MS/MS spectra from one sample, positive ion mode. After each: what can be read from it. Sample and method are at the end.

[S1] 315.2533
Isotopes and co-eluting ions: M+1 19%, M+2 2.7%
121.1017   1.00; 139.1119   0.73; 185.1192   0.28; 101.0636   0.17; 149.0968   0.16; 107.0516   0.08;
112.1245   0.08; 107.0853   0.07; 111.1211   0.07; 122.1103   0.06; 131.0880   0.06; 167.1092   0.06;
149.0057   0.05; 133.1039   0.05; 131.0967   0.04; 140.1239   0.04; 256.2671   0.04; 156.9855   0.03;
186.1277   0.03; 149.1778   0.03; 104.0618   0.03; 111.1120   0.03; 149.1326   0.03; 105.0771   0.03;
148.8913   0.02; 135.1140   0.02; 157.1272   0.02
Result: Tentatively Dibutyl sebacate, CCCCOC(=O)CCCCCCCCC(=O)OCCCC or a related isomer (C18H34O4, [M+H]+). Class: Fatty Acyls. (p = 0.56). RT = 2.3 min CE 20.
Fragment ions: 107.0853 C8H11+ | 121.1017 C9H13+ | 139.1119 C9H15O+ | 149.0968 C10H13O+ | 185.1192 C10H17O3+
Candidates for C18H34O4 [M+H]+, with the chance of each: Dibutyl sebacate, CCCCOC(=O)CCCCCCCCC(=O)OCCCC 0.34 | bis(2-methylpropyl) decanedioate, CC(C)COC(=O)CCCCCCCCC(=O)OCC(C)C 0.08 | 10-octoxy-10-oxodecanoic acid, CCCCCCCCOC(=O)CCCCCCCCC(=O)O 0.03 | none of these 0.55

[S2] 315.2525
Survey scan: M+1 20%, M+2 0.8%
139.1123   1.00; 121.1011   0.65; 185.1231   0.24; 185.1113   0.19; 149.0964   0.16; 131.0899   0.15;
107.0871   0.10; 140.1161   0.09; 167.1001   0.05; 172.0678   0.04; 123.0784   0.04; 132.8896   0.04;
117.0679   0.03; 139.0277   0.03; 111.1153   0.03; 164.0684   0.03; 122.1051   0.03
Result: [M+H]+ of C18H34O4; best candidate, uncertain: Dibutyl sebacate, CCCCOC(=O)CCCCCCCCC(=O)OCCCC. Class: Fatty Acyls. (p = 0.62). RT = 2.3 min CE 20.
Fragment ions: 107.0871 C8H11+ | 121.1011 C9H13+ | 139.1123 C9H15O+ | 149.0964 C10H13O+
Candidates for C18H34O4 [M+H]+, with the chance of each: Dibutyl sebacate, CCCCOC(=O)CCCCCCCCC(=O)OCCCC 0.62 | bis(2-methylpropyl) decanedioate, CC(C)COC(=O)CCCCCCCCC(=O)OCC(C)C 0.06 | none of these 0.32

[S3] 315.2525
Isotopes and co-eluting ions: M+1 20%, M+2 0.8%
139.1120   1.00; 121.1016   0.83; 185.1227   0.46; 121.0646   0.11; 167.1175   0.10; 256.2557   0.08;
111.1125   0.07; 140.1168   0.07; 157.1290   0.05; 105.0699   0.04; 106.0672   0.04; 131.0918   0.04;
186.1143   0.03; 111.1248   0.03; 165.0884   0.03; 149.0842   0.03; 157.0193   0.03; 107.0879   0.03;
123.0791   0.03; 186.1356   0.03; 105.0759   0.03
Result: [M+H]+ of C18H34O4; best candidate, uncertain: Dibutyl sebacate, CCCCOC(=O)CCCCCCCCC(=O)OCCCC. Class: Fatty Acyls. A better scan would help confirm this. (p = 0.57). RT = 2.3 min CE 20.
Fragment ions: 105.0699 C8H9+ | 121.0646 C8H9O+ | 121.1016 C9H13+ | 139.1120 C9H15O+
Candidates for C18H34O4 [M+H]+, with the chance of each: Dibutyl sebacate, CCCCOC(=O)CCCCCCCCC(=O)OCCCC 0.57 | bis(2-methylpropyl) decanedioate, CC(C)COC(=O)CCCCCCCCC(=O)OCC(C)C 0.06 | none of these 0.37

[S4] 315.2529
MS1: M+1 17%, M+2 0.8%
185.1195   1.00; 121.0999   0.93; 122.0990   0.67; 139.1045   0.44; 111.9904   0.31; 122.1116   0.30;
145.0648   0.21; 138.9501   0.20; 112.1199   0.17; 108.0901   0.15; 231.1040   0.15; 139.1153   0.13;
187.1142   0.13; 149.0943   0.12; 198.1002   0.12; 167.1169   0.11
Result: The ion is C18H35O4+. A better scan would help confirm this. Some main peaks are unassigned, so the spectrum may be mixed. RT = 2.3 min CE 20.

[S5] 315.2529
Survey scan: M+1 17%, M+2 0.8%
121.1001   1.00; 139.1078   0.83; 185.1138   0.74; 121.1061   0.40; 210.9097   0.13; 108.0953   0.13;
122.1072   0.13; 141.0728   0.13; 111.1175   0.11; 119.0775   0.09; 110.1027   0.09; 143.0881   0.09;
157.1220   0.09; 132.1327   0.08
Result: [M+H]+ of C18H34O4; best candidate, uncertain: Dibutyl sebacate, CCCCOC(=O)CCCCCCCCC(=O)OCCCC. Some main peaks are unassigned, so the spectrum may be mixed. RT = 2.3 min CE 20.

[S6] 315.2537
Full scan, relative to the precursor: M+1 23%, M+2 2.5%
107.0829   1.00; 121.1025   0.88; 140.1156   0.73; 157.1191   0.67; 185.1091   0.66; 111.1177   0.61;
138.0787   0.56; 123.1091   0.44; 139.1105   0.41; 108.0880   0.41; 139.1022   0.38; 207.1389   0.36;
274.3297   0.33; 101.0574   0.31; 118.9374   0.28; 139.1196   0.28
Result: The ion is C18H35O4+. A better scan would help confirm this. Some main peaks are unassigned, so the spectrum may be mixed. RT = 2.3 min CE 20.

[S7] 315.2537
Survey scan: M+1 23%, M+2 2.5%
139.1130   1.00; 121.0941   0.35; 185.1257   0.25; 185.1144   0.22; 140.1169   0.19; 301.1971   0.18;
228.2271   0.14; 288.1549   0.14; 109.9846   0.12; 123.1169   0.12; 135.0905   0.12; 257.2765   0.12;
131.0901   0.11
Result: The ion is C18H35O4+. A better scan would help confirm this. Some main peaks are unassigned, so the spectrum may be mixed. RT = 2.4 min CE 20.

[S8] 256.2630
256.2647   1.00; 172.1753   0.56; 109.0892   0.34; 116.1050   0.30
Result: Best ion formula, uncertain: C16H34NO+. RT = 2.4 min CE 20.

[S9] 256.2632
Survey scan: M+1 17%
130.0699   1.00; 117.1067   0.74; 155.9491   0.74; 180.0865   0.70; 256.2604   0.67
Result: Best ion formula, uncertain: C16H34NO+. Some main peaks are unassigned, so the spectrum may be mixed. RT = 2.4 min CE 20.

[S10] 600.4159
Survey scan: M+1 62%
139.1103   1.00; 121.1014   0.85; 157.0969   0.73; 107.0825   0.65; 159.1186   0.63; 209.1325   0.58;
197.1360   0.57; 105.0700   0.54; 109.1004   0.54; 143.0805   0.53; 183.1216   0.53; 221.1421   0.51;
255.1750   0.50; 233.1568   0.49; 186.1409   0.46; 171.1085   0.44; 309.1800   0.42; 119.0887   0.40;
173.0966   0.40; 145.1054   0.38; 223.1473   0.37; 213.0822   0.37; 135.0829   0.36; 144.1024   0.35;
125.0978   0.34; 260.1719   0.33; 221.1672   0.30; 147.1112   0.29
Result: Fragments with one fitting formula: 147.1112 C6H15N2O2+, 125.0978 C8H13O+. Formula: undetermined. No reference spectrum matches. RT = 2.4 min CE 20.

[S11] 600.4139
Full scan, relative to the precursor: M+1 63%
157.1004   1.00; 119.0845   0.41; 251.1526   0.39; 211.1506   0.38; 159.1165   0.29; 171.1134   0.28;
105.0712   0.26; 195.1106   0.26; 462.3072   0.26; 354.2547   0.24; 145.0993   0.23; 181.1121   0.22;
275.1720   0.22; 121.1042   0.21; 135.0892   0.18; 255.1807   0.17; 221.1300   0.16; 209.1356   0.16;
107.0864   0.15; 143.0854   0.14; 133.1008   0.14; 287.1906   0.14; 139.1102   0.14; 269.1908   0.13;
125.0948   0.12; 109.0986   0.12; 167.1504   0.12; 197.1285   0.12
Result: Fragments with one fitting formula: 107.0864 C8H11+. Formula: undetermined. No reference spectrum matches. RT = 2.5 min CE 20.

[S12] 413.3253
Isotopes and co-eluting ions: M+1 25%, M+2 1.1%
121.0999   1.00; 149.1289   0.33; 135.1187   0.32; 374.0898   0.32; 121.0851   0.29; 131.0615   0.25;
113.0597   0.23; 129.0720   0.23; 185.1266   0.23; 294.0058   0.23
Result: Best ion formula, uncertain: C24H45O5+. Some main peaks are unassigned, so the spectrum may be mixed. RT = 2.5 min CE 20.

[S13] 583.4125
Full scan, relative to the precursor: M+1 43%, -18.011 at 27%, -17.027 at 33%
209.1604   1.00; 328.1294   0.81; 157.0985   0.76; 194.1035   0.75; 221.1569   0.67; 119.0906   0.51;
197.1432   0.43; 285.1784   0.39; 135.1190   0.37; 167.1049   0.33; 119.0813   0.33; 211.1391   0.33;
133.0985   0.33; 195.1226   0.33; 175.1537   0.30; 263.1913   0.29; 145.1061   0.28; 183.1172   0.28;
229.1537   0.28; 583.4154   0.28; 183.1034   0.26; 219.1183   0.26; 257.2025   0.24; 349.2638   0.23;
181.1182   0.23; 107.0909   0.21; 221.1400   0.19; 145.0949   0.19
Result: Best ion formula, uncertain: C40H55O3+. A better scan would help confirm this. Some main peaks are unassigned, so the spectrum may be mixed. RT = 2.5 min CE 20.

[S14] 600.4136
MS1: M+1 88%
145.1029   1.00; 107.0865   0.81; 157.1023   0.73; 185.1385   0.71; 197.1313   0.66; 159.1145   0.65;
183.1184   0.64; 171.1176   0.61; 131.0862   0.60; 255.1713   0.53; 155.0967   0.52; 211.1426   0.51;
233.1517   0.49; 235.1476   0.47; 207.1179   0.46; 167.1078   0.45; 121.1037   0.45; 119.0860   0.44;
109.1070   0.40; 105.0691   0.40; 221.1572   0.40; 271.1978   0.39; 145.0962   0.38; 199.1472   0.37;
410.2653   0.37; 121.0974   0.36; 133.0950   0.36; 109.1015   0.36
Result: Fragments with one fitting formula: 119.0860 C9H11+, 107.0865 C8H11+. Formula: undetermined. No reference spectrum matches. RT = 2.5 min CE 20.

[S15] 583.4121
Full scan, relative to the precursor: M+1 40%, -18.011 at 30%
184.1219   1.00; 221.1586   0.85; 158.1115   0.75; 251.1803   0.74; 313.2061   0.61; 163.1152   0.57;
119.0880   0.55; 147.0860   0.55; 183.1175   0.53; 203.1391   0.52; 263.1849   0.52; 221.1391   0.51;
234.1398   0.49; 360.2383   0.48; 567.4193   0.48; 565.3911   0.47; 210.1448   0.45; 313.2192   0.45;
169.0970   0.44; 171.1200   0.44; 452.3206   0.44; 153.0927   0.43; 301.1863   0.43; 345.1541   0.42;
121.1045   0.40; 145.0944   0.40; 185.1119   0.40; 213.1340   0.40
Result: Best ion formula, uncertain: C40H55O3+. A better scan would help confirm this. Some main peaks are unassigned, so the spectrum may be mixed. RT = 2.5 min CE 20.

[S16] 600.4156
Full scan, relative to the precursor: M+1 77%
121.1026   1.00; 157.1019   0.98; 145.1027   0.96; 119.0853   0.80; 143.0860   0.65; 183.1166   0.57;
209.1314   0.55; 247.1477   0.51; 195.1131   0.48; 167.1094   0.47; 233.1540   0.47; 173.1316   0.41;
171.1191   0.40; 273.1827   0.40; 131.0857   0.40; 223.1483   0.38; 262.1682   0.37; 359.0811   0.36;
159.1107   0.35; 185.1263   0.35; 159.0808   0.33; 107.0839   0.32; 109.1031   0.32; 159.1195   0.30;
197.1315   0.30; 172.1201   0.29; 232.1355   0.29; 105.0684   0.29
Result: Fragments with one fitting formula: 143.0860 C11H11+, 121.1026 C9H13+. Formula: undetermined. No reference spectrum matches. RT = 2.6 min CE 20.

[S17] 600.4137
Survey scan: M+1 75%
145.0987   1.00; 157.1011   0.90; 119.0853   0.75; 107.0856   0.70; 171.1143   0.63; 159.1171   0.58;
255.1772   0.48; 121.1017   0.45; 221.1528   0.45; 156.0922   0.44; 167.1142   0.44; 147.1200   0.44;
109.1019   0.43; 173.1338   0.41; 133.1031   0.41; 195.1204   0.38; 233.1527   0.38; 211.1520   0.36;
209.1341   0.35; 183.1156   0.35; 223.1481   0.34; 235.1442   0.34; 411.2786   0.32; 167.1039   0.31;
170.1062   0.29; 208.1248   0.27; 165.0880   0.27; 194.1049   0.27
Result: Fragments with one fitting formula: 121.1017 C9H13+, 109.1019 C8H13+. Formula: undetermined. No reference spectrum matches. RT = 2.6 min CE 20.

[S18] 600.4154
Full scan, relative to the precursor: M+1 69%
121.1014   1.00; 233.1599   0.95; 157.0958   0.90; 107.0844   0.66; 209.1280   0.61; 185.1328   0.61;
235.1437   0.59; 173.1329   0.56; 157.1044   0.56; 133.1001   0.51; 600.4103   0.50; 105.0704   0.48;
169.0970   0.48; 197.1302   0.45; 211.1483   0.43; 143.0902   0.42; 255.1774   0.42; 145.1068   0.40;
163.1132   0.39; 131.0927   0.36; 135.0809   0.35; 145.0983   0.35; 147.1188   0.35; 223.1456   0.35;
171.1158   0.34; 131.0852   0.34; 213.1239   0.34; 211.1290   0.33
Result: Fragments with one fitting formula: 105.0704 C8H9+. Formula: undetermined. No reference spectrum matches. RT = 2.6 min CE 20.

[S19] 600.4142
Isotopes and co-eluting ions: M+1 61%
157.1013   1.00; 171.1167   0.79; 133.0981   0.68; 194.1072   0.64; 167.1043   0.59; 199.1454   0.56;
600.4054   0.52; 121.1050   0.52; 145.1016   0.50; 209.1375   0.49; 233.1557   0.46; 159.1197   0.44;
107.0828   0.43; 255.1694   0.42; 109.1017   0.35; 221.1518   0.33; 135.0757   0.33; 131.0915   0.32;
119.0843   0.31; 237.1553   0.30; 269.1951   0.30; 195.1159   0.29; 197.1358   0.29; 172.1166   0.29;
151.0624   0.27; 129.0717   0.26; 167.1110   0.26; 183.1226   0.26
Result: Fragments with one fitting formula: 145.1016 C11H13+, 109.1017 C8H13+. Formula: undetermined. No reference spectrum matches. RT = 2.6 min CE 20.

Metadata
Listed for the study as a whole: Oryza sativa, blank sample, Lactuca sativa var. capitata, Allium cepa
MS platform: Waters Xevo G2 Q-Tof
This injection: organism: Benincasa hispida; tissue: pericarp
Dataset: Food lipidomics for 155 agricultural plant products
